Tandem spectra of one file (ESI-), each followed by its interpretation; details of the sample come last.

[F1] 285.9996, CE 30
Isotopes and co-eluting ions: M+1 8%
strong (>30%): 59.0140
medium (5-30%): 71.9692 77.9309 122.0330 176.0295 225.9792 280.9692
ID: Losses from the precursor: C2H4O2 to 225.9792. tR 1465 s.

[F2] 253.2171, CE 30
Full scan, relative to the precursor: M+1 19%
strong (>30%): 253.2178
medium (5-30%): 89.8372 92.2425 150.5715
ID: Best ion formula, uncertain: C16H29O2-. A better scan would help confirm this. tR 1466 s.

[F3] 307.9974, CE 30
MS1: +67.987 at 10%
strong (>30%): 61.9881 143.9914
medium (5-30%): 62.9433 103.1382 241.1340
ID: Probably not a sample metabolite as such: salt cluster ion, C6H9NO9Na3-. Estimated probability 0.95. tR 1466 s.

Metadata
Instrument: Thermo Orbitrap ID-X Tribrid
Preparation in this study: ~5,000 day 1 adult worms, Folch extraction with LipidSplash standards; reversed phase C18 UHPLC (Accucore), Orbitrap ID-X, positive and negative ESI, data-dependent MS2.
Run type: pooled QC
Method: negative mode lipidomics, C18
Sample: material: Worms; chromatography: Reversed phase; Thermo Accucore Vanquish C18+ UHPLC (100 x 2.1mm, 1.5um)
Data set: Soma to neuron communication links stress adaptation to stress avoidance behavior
